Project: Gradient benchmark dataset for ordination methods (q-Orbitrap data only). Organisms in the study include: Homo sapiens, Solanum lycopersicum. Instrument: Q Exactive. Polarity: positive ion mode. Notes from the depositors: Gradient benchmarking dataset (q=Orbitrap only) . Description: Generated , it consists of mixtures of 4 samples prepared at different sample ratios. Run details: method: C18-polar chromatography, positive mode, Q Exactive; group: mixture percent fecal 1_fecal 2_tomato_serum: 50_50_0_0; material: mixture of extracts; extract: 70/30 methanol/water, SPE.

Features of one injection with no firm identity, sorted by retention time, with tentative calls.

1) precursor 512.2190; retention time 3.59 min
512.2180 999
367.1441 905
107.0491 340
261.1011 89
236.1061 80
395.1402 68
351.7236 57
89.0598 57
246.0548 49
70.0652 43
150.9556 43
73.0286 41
By mass alone: 107.0491 C7H7O+, 89.0598 C4H9O2+.

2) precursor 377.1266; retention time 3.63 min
377.1275 999 C19H22ClN2O4+ (precursor)
334.0844 919 C17H17ClNO4+
294.0889 651 C15H17ClNO3+
232.0525 599 C13H11ClNO+
260.0471 582 C14H11ClNO2+
303.0889 572 C16H16ClN2O2+
248.0467 326 C13H11ClNO2+
84.0446 296 C4H6NO+
295.1086 276 C17H15N2O3+
288.0427 259 C15H11ClNO3+
306.0526 246 C15H13ClNO4+
224.0707 235 C14H10NO2+
233.0609 208 C13H12ClNO+•
138.9940 198 C7H4ClO+
204.0579 197 C12H11ClN+
133.0648 187 C9H9O+
316.0725 165
206.0362 161 C11H9ClNO+
197.0834 151 C10H14ClN2+
165.0102 148 C9H6ClO+
96.0447 117 C5H6NO+
277.8922 113
331.0852 106 C17H16ClN2O3+
255.1340 100 C12H19N2O4+
276.0765 91
C19H22ClN2O4+; most likely C19H21ClN2O4 as [M+H]+. No structure assigned.
Structure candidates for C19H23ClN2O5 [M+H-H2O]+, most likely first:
- CCOC(=O)C1C(COCCN)=NC(C)=C(C(=O)O)C1c1ccccc1Cl (in silico), p=19%
- not listed, p=81%

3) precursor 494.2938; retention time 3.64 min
414.3367 999 C27H44NO2+
494.2939 434 C27H44NO5S+ (precursor)
396.3264 195 C27H42NO+
98.0966 59 C6H12N+
368.3315 55 C26H42N+
C27H44NO5S+; most likely C27H43NO5S as [M+H]+. No structure assigned.
Structure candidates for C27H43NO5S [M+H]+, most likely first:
- CC1CCC2C(C)C3CCC4C(CC5C4CC(=O)C4CC(OS(=O)(=O)O)CCC45C)C3CN2C1 (in silico), p=10%
- CC1CCC2C(C)C3CCC4C(CC5C4CC(OS(=O)(=O)O)C4CC(=O)CCC45C)C3CN2C1 (in silico), p=3%
- not listed, p=87%

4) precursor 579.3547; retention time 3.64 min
422.2437 999 C25H32N3O3+
547.3278 643 C32H43N4O4+
579.3538 375 C33H47N4O5+ (precursor)
423.2519 358
299.1753 226 C18H23N2O2+
394.2119 171 C23H28N3O3+
300.1828 143 C18H24N2O2+•
297.1603 121 C18H21N2O2+
408.2280 105 C24H30N3O3+
89.0598 98
424.2608 76
298.1680 74
271.1082 73 C15H15N2O3+
363.2295 69
350.2220 68 C22H28N3O+
329.1883 63
133.0861 60
349.2156 53 C24H29O2+
436.1768 53
239.1541 53 C16H19N2+
301.1544 49 C17H21N2O3+
299.1431 48 C22H19O+
285.1584 46
271.1432 41 C16H19N2O2+
364.2403 40
285.1238 39
271.0608 38
133.0646 37
Best ion formula, uncertain: C33H47N4O5+.

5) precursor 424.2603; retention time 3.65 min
300.1832 999 C18H24N2O2+•
424.2592 828 C25H34N3O3+ (precursor)
301.1909 371 C18H25N2O2+
285.1597 246 C17H21N2O2+
225.1384 218 C15H17N2+
299.1756 170 C18H23N2O2+
241.1693 162 C16H21N2+
227.1537 72 C15H19N2+
81.0701 67 C6H9+
166.0858 66 C9H12NO2+
256.1192 43
212.1304 39
124.0755 39
79.0546 36
271.1446 31
133.0651 31
Best ion formula, uncertain: C25H34N3O3+. May be an in-source fragment.

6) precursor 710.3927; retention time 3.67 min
710.3902 999 C41H52N5O6+ (precursor)
293.1286 459 C18H17N2O2+
460.2235 458 C27H30N3O4+
585.3019 331
83.0858 135 C6H11+
328.1801 98 C22H22N3+
233.1084 83 C16H13N2+
144.0446 63 C9H6NO+
373.0453 61
275.1175 56 C18H15N2O+
Best ion formula, uncertain: C41H52N5O6+.

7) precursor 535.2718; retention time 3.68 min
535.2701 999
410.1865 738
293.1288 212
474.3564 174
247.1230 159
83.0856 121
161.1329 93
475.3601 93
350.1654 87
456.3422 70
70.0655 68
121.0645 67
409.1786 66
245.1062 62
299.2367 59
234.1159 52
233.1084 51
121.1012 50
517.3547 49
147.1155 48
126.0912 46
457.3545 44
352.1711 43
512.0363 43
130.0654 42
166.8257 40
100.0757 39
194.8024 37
By mass alone: 161.1329 C12H17+, 130.0654 C9H8N+, 126.0912 C7H12NO+, 121.0645 C8H9O+, 100.0757 C5H10NO+, 83.0856 C6H11+, 70.0655 C4H8N+.

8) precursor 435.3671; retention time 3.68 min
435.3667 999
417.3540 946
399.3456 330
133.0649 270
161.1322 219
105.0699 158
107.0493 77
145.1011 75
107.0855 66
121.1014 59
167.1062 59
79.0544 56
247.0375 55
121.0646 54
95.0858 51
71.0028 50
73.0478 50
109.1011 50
Losses from the precursor: 2 H2O to 399.3456. By mass alone: 161.1322 C12H17+, 145.1011 C11H13+, 121.0646 C8H9O+, 109.1011 C8H13+, 107.0855 C8H11+, 107.0493 C7H7O+, 105.0699 C8H9+, 95.0858 C7H11+, 79.0544 C6H7+.

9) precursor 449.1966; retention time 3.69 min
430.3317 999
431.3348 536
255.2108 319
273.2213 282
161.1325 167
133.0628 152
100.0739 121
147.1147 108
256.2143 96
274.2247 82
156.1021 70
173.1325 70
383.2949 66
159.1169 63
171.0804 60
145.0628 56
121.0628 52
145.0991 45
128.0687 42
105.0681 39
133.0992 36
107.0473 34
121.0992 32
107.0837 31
By mass alone: 173.1325 C13H17+, 161.1325 C12H17+, 159.1169 C12H15+, 156.1021 C8H14NO2+.

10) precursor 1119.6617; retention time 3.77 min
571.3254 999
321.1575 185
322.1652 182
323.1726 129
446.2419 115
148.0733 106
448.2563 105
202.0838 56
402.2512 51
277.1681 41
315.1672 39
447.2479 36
The ion is C64H88N8NaO8+. Another ion of the same compound would help confirm this. Some main peaks are unassigned, so the spectrum may be mixed.

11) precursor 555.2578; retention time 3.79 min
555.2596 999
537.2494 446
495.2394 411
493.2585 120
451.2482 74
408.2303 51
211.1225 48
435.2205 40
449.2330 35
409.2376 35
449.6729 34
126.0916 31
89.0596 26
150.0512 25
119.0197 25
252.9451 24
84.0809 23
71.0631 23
By mass alone: 126.0916 C7H12NO+, 89.0596 C4H9O2+, 84.0809 C5H10N+.

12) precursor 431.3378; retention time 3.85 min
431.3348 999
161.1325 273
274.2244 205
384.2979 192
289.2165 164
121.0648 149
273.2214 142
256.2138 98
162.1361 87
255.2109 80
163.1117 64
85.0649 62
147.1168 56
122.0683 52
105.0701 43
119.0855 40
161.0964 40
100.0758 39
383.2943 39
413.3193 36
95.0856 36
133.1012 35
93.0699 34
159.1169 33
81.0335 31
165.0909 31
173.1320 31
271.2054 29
By mass alone: 173.1320 C13H17+, 163.1117 C11H15O+, 161.1325 C12H17+, 159.1169 C12H15+, 147.1168 C11H15+, 133.1012 C10H13+, 121.0648 C8H9O+, 119.0855 C9H11+, 105.0701 C8H9+, 100.0758 C5H10NO+, 95.0856 C7H11+, 93.0699 C7H9+, 85.0649 C5H9O+, 81.0335 C5H5O+.

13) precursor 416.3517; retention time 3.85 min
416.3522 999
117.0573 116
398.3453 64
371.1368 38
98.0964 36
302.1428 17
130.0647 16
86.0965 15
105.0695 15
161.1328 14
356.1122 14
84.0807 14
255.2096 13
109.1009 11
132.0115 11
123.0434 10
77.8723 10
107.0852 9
By mass alone: 161.1328 C12H17+, 130.0647 C9H8N+, 109.1009 C8H13+, 107.0852 C8H11+, 105.0695 C8H9+, 98.0964 C6H12N+, 86.0965 C5H12N+, 84.0807 C5H10N+.

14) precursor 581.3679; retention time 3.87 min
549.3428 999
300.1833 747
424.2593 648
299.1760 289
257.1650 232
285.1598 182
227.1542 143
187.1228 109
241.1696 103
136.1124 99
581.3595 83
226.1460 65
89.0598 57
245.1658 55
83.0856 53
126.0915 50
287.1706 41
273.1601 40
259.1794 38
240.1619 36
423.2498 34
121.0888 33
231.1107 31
Losses from the precursor: CH4O to 549.3428. By mass alone: 136.1124 C9H14N+, 89.0598 C4H9O2+, 83.0856 C6H11+.

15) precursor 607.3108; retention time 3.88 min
464.2185 999 C26H30N3O5+
589.3012 885 C33H41N4O6+
346.1920 733 C22H24N3O+
465.2266 495 C28H33O6+
333.1841 458 C23H25O2+
299.1389 412 C17H19N2O3+
348.2072 359 C22H26N3O+
301.1542 263 C17H21N2O3+
118.0863 186 C5H12NO2+
406.2120 168 C24H28N3O3+
482.1418 133
421.2368 124 C27H33O4+
392.1971 122 C23H26N3O3+
180.1024 102 C10H14NO2+
108.0808 99 C7H10N+
245.1285 97 C14H17N2O2+
289.1539 85 C16H21N2O3+
297.1236 74 C17H17N2O3+
213.0556 65 C13H9O3+
487.8864 59
229.1356 55
253.1352 51
401.3629 49
281.1326 48 C22H17+
143.9552 46
C33H43N4O7+; most likely C33H42N4O7 as [M+H]+. No structure assigned.

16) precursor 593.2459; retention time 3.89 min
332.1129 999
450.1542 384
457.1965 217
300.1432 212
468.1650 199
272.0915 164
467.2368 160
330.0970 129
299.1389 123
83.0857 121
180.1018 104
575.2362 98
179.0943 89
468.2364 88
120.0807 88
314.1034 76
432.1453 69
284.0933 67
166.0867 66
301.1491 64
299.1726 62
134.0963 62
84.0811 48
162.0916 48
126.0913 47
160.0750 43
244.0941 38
Formula candidates: C27H37N4O11+ 0.27. By mass alone: 166.0867 C9H12NO2+, 134.0963 C9H12N+, 120.0807 C8H10N+, 83.0857 C6H11+.

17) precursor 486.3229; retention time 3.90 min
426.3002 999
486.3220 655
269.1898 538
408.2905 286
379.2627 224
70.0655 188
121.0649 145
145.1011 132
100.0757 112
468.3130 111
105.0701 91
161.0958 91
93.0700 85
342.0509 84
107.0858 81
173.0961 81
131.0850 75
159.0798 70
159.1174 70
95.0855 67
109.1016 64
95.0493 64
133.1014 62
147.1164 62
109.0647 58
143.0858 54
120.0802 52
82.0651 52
Formula candidates: C29H44NO5+ 0.86. If C29H44NO5+: assigned ions: 426.3002 C27H40NO3+, 408.2905 C27H38NO2+, 379.2627 C26H35O2+, 269.1898 C19H25O+, 173.0961 C12H13O+, 161.0958 C11H13O+, 159.1174 C12H15+, 159.0798 C11H11O+, 147.1164 C11H15+, 145.1011 C11H13+, 143.0858 C11H11+, 133.1014 C10H13+, 131.0850 C10H11+, 121.0649 C8H9O+, 120.0802 C8H10N+, 109.1016 C8H13+, 109.0647 C7H9O+, 107.0858 C8H11+, 105.0701 C8H9+, 100.0757 C5H10NO+, 95.0855 C7H11+, 95.0493 C6H7O+, 93.0700 C7H9+, 82.0651 C5H8N+, 70.0655 C4H8N+. Losses from the precursor: H2O to 468.3130.

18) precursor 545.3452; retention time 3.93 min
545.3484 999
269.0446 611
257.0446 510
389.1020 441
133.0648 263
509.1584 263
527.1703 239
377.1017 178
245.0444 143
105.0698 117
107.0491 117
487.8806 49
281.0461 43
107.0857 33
By mass alone: 107.0857 C8H11+, 107.0491 C7H7O+, 105.0698 C8H9+.

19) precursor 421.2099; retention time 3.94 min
86.0965 999 C5H12N+
84.0809 160 C5H10N+
421.2136 109 C23H30N2NaO4+ (precursor)
83.0493 87 C5H7O+
128.1068 75 C7H14NO+
336.2881 66
304.3005 65
296.1474 55
151.0388 47 C8H7O3+
345.3244 45
130.0650 32
126.0912 32
C23H30N2NaO4+; most likely C23H30N2O4 as [M+Na]+. No structure assigned. Another ion of the same compound would help confirm this.
